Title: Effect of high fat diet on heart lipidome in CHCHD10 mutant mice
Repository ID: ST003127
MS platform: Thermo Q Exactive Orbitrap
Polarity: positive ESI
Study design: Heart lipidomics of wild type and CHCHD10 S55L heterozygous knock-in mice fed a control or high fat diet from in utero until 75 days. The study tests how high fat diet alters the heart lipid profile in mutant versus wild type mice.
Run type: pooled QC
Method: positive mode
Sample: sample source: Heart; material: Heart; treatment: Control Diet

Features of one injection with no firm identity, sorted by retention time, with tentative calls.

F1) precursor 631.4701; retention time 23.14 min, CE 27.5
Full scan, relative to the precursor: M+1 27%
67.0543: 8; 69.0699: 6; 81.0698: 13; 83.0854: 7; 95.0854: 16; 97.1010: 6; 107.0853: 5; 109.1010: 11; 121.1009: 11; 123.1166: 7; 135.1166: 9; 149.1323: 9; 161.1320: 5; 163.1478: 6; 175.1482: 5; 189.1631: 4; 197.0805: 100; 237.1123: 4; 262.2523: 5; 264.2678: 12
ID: Formula candidates: C42H63O4+ 0.61; C34H67N2O6S+ 0.15. The first would be C42H62O4 as [M+H]+. If C42H63O4+: fragments: 237.1123 C13H17O4+, 197.0805 C10H13O4+, 189.1631 C14H21+, 175.1482 C13H19+, 163.1478 C12H19+, 161.1320 C12H17+, 149.1323 C11H17+, 135.1166 C10H15+, 123.1166 C9H15+, 121.1009 C9H13+, 109.1010 C8H13+, 107.0853 C8H11+, 97.1010 C7H13+, 95.0854 C7H11+, 83.0854 C6H11+, 81.0698 C6H9+, 69.0699 C5H9+, 67.0543 C5H7+.

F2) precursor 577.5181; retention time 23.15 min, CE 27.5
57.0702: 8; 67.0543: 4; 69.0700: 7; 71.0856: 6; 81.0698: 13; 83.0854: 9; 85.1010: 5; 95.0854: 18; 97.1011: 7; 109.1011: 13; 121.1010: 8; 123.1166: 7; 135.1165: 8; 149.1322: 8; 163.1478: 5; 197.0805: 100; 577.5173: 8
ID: Best ion formula, uncertain: C37H69O4+. The spectrum may be mixed.
Annotated peaks: 57.0702 = C4H9+ | 67.0543 = C5H7+ | 69.0700 = C5H9+ | 71.0856 = C5H11+ | 81.0698 = C6H9+ | 83.0854 = C6H11+ | 85.1010 = C6H13+ | 95.0854 = C7H11+ | 97.1011 = C7H13+ | 109.1011 = C8H13+ | 121.1010 = C9H13+ | 123.1166 = C9H15+ | 135.1165 = C10H15+ | 149.1322 = C11H17+ | 163.1478 = C12H19+ | 197.0805 = C10H13O4+ | 577.5173 = C37H69O4+ (precursor)

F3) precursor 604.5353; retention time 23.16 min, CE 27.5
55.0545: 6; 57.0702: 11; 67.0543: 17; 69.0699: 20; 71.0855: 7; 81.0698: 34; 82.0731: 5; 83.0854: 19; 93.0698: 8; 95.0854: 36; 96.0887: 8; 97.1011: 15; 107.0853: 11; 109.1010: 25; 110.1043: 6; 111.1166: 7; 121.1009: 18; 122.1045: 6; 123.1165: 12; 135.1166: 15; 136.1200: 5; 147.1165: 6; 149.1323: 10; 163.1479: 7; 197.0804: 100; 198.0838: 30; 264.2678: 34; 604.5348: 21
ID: Fragments with one fitting formula: 163.1479 C12H19+, 149.1323 C11H17+, 147.1165 C11H15+, 135.1166 C10H15+, 123.1165 C9H15+, 121.1009 C9H13+, 111.1166 C8H15+, 109.1010 C8H13+, 107.0853 C8H11+, 97.1011 C7H13+, 95.0854 C7H11+, 93.0698 C7H9+, 83.0854 C6H11+, 81.0698 C6H9+, 71.0855 C5H11+, 69.0699 C5H9+, 67.0543 C5H7+, 57.0702 C4H9+, 55.0545 C4H7+. The spectrum may be mixed.

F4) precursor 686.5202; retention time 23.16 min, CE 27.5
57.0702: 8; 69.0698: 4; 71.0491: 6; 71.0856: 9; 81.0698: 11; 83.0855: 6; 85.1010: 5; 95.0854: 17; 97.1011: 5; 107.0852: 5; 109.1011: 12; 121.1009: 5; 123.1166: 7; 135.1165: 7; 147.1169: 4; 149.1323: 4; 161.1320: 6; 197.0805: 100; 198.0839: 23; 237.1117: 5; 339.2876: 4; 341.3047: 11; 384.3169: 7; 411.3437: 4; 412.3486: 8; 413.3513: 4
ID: Fragments with one fitting formula: 161.1320 C12H17+, 135.1165 C10H15+, 123.1166 C9H15+, 121.1009 C9H13+, 109.1011 C8H13+, 95.0854 C7H11+, 83.0855 C6H11+, 81.0698 C6H9+, 71.0856 C5H11+, 71.0491 C4H7O+, 57.0702 C4H9+.

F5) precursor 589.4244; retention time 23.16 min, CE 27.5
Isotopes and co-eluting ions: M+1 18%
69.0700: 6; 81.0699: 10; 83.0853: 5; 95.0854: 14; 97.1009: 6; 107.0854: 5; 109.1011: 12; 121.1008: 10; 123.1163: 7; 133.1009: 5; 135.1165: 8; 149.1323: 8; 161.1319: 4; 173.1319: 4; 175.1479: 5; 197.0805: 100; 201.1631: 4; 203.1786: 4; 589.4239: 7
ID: Formula candidates: C39H57O4+ 0.83. If C39H57O4+: assigned ions: 203.1786 C15H23+, 201.1631 C15H21+, 197.0805 C10H13O4+, 175.1479 C13H19+, 173.1319 C13H17+, 161.1319 C12H17+, 149.1323 C11H17+, 135.1165 C10H15+, 133.1009 C10H13+, 123.1163 C9H15+, 121.1008 C9H13+, 109.1011 C8H13+, 107.0854 C8H11+, 97.1009 C7H13+, 95.0854 C7H11+, 83.0853 C6H11+, 81.0699 C6H9+, 69.0700 C5H9+.

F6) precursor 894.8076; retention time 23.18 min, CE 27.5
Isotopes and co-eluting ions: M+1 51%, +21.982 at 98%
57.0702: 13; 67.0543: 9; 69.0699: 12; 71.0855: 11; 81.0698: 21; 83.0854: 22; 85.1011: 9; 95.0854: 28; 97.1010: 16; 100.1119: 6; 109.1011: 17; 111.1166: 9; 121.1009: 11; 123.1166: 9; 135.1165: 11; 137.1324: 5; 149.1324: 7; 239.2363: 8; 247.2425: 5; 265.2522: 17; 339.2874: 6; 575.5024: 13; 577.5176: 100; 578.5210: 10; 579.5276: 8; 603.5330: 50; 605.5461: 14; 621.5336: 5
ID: Likely formula C55H104O7 ([M+NH4]+, ion C55H108NO7+). Likely class: Glycerolipids.
Annotated peaks: 57.0702 = C4H9+ | 67.0543 = C5H7+ | 69.0699 = C5H9+ | 71.0855 = C5H11+ | 81.0698 = C6H9+ | 83.0854 = C6H11+ | 85.1011 = C6H13+ | 95.0854 = C7H11+ | 97.1010 = C7H13+ | 109.1011 = C8H13+ | 111.1166 = C8H15+ | 121.1009 = C9H13+ | 123.1166 = C9H15+ | 135.1165 = C10H15+ | 137.1324 = C10H17+ | 149.1324 = C11H17+ | 239.2363 = C16H31O+ | 247.2425 = C18H31+ | 265.2522 = C18H33O+ | 577.5176 = C37H69O4+

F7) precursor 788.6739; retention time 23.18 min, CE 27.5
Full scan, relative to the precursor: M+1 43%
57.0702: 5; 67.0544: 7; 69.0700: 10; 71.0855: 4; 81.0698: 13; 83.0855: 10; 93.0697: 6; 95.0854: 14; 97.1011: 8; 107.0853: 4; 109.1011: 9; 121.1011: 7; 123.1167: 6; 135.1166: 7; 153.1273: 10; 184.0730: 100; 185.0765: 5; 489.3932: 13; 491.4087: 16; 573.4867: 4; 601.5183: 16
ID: Fragments with one fitting formula: 153.1273 C10H17O+, 135.1166 C10H15+, 123.1167 C9H15+, 121.1011 C9H13+, 109.1011 C8H13+, 97.1011 C7H13+, 95.0854 C7H11+, 93.0697 C7H9+, 83.0855 C6H11+, 81.0698 C6H9+, 69.0700 C5H9+, 67.0544 C5H7+, 57.0702 C4H9+.

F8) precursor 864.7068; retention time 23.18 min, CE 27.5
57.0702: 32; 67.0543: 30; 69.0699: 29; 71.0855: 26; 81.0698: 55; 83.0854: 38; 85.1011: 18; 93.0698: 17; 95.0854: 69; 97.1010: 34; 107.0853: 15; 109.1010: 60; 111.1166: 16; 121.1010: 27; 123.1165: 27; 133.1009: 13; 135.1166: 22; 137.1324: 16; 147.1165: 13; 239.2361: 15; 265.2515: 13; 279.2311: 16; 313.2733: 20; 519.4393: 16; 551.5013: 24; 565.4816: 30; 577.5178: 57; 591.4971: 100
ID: Best ion formula, uncertain: C55H94NO6+. The spectrum may be mixed.
Annotated peaks: 57.0702 = C4H9+ | 67.0543 = C5H7+ | 69.0699 = C5H9+ | 71.0855 = C5H11+ | 81.0698 = C6H9+ | 83.0854 = C6H11+ | 85.1011 = C6H13+ | 93.0698 = C7H9+ | 95.0854 = C7H11+ | 97.1010 = C7H13+ | 107.0853 = C8H11+ | 109.1010 = C8H13+ | 111.1166 = C8H15+ | 121.1010 = C9H13+ | 123.1165 = C9H15+ | 133.1009 = C10H13+ | 135.1166 = C10H15+ | 137.1324 = C10H17+ | 147.1165 = C11H15+ | 239.2361 = C16H31O+ | 265.2515 = C18H33O+ | 279.2311 = C18H31O2+ | 313.2733 = C19H37O3+ | 519.4393 = C33H59O4+ | 551.5013 = C35H67O4+ | 565.4816 = C35H65O5+ | 577.5178 = C37H69O4+ | 591.4971 = C37H67O5+
